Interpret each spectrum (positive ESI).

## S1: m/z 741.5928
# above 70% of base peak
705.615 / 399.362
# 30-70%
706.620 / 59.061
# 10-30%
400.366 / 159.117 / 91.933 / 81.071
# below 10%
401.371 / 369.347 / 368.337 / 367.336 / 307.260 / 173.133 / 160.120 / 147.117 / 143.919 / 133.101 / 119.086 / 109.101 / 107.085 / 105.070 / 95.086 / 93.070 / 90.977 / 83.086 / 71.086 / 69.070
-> Low-mass fragments fit 133.101 C10H13+, 119.086 C9H11+, 109.101 C8H13+, 105.070 C8H9+, 95.086 C7H11+, 81.071 C6H9+, 71.086 C5H11+, 59.061 C2H7N2+. It comes off at 17.5 min.

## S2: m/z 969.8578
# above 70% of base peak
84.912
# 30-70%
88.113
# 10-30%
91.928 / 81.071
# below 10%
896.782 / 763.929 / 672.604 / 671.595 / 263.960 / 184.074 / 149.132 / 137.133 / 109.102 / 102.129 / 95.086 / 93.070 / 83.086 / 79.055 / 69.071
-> Ion formula probably C61H113N2O6+. Another ion of the same compound would help confirm this. Some main peaks are unassigned, so the spectrum may be mixed. It comes off at 16.9 min.

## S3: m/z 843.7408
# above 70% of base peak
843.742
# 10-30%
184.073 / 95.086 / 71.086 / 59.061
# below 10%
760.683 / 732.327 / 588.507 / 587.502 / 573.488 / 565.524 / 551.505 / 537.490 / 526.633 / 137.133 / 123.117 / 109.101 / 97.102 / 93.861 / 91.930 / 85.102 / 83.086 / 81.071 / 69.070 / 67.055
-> Low-mass fragments fit 109.101 C8H13+, 95.086 C7H11+, 85.102 C6H13+, 83.086 C6H11+, 81.071 C6H9+, 71.086 C5H11+, 67.055 C5H7+, 59.061 C2H7N2+. It comes off at 16.9 min.

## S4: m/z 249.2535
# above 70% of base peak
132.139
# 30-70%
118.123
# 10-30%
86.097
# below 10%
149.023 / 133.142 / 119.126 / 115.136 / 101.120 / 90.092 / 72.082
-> Low-mass fragments fit 132.139 C7H18NO+, 118.123 C6H16NO+. It comes off at 16.9 min.

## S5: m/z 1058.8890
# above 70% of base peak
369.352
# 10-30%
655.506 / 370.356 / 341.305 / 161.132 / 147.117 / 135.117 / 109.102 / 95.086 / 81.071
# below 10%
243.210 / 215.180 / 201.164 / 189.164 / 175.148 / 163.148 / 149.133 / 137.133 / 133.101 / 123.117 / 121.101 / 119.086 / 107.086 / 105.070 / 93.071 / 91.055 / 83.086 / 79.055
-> Low-mass fragments fit 161.132 C12H17+, 149.133 C11H17+, 147.117 C11H15+, 135.117 C10H15+, 109.102 C8H13+, 107.086 C8H11+, 95.086 C7H11+, 81.071 C6H9+. It comes off at 17.3 min.

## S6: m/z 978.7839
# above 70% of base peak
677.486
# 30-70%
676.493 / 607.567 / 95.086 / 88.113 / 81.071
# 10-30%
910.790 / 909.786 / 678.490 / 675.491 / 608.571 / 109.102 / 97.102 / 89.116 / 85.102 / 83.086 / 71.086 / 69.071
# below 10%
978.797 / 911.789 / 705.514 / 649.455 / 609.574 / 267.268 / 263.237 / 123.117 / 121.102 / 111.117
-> Low-mass fragments fit 109.102 C8H13+, 97.102 C7H13+, 95.086 C7H11+, 88.113 C5H14N+, 85.102 C6H13+, 83.086 C6H11+, 81.071 C6H9+, 71.086 C5H11+. It comes off at 17.1 min.

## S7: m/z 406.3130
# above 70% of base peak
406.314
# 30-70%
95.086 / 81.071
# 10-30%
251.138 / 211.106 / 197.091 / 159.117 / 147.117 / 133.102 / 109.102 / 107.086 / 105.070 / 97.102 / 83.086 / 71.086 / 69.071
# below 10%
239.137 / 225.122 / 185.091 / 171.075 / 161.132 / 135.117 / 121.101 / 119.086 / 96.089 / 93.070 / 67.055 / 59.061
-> Low-mass fragments fit 159.117 C12H15+, 109.102 C8H13+, 107.086 C8H11+, 97.102 C7H13+, 95.086 C7H11+, 83.086 C6H11+, 81.071 C6H9+, 69.071 C5H9+. Tentative formulas, best first: C25H44NOS+ (79% of fragment height); C28H40NO+ (79% of fragment height). It comes off at 17.4 min.

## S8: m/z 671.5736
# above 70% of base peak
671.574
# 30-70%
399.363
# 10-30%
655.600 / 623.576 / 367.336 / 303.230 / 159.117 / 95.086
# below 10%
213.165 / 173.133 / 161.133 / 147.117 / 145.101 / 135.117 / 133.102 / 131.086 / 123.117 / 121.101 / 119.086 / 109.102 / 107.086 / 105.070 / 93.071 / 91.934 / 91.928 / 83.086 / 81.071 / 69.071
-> Likely formula C45H76O2 ([M+Na]+, ion C45H76NaO2+). Likely class: Steroids and steroid derivatives. Confidence 0.90. It comes off at 17.1 min.

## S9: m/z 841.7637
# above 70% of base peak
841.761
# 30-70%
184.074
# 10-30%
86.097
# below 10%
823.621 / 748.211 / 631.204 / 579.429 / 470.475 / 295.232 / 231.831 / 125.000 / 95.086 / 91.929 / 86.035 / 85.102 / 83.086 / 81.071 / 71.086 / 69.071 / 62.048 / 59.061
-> Low-mass fragments fit 95.086 C7H11+, 86.097 C5H12N+, 85.102 C6H13+, 83.086 C6H11+, 81.071 C6H9+, 71.086 C5H11+, 69.071 C5H9+, 59.061 C2H7N2+. It comes off at 17.3 min.

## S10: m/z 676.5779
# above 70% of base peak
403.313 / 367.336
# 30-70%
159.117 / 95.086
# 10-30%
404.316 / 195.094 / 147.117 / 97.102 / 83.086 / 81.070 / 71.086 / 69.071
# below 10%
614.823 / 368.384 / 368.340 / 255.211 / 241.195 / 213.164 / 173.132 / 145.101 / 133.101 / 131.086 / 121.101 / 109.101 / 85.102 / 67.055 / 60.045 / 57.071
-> Low-mass fragments fit 159.117 C12H15+, 147.117 C11H15+, 97.102 C7H13+, 95.086 C7H11+, 83.086 C6H11+, 81.070 C6H9+, 71.086 C5H11+, 69.071 C5H9+. It comes off at 17.4 min.

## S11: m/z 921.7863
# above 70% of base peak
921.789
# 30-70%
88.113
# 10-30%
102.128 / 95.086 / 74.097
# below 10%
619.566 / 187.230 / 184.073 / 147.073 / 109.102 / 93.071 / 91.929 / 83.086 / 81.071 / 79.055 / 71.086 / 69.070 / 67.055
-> The ion is C58H106NaO6+. Another ion of the same compound would help confirm this. It comes off at 17.0 min.

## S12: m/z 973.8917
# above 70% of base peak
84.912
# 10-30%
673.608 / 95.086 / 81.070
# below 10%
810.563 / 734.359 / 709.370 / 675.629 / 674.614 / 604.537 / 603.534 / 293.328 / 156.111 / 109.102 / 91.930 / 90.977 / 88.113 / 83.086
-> Ion formula probably C62H118NO6+. The selected precursor is its M+1 isotope peak. It comes off at 17.4 min.

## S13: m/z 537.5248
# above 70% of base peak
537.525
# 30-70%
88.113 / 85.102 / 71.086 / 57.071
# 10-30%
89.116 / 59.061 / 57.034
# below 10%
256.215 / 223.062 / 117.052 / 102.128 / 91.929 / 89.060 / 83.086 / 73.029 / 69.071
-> Low-mass fragments fit 89.060 C4H9O2+, 88.113 C5H14N+, 85.102 C6H13+, 73.029 C3H5O2+, 71.086 C5H11+, 59.061 C2H7N2+, 57.071 C4H9+, 57.034 C3H5O+. It comes off at 17.3 min.

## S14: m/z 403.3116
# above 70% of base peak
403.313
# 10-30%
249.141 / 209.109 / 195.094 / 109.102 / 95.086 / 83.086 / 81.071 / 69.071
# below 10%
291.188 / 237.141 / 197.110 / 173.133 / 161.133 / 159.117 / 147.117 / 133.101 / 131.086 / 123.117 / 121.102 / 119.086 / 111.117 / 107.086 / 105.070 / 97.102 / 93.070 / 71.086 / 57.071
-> Low-mass fragments fit 159.117 C12H15+, 147.117 C11H15+, 109.102 C8H13+, 107.086 C8H11+, 95.086 C7H11+, 83.086 C6H11+, 81.071 C6H9+, 69.071 C5H9+. It comes off at 17.1 min.

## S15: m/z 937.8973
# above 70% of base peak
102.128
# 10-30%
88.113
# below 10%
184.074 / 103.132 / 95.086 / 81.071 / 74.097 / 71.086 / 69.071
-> Low-mass fragments fit 102.128 C6H16N+, 88.113 C5H14N+, 74.097 C4H12N+. It comes off at 17.1 min.

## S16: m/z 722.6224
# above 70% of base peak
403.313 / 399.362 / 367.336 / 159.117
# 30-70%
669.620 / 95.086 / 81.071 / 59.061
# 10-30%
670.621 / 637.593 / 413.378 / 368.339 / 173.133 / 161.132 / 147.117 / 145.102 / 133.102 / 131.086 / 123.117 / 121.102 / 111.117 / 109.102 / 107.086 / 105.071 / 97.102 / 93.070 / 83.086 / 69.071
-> Low-mass fragments fit 159.117 C12H15+, 147.117 C11H15+, 109.102 C8H13+, 105.071 C8H9+, 95.086 C7H11+, 81.071 C6H9+, 69.071 C5H9+, 59.061 C2H7N2+. It comes off at 17.2 min.

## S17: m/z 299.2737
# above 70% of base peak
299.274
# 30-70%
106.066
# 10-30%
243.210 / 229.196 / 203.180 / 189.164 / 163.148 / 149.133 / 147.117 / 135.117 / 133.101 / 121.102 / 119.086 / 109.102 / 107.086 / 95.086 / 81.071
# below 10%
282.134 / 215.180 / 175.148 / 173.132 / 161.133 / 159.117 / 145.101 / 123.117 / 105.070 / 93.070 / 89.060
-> The ion is C22H35+. Confidence 0.98. It comes off at 17.0 min.

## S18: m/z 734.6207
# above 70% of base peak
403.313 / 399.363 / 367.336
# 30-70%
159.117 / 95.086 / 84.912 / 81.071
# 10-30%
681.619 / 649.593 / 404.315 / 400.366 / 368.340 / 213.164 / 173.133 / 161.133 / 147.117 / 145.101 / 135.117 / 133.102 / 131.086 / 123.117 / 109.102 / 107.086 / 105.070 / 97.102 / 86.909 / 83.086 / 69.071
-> Low-mass fragments fit 161.133 C12H17+, 159.117 C12H15+, 133.102 C10H13+, 109.102 C8H13+, 105.070 C8H9+, 95.086 C7H11+, 83.086 C6H11+, 81.071 C6H9+. Tentative formulas, best first: C45H85NO4P+ (85% of fragment height). It comes off at 17.0 min.

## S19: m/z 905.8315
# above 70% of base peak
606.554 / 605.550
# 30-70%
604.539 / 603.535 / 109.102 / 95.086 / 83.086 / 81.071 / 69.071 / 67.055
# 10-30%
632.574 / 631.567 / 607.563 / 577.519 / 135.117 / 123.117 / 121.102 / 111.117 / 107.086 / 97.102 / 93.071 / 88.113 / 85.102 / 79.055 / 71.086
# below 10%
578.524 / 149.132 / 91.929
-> Ion formula probably C57H110NO6+. It comes off at 17.0 min.

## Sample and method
Organism or sample type: Homo sapiens
Mass spectrometer: Q-Exactive
Preparation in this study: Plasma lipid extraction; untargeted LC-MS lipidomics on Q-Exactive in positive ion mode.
Method: positive mode LC-MS, Q-Exactive
Clinical group: normal control
Material: plasma
Dataset: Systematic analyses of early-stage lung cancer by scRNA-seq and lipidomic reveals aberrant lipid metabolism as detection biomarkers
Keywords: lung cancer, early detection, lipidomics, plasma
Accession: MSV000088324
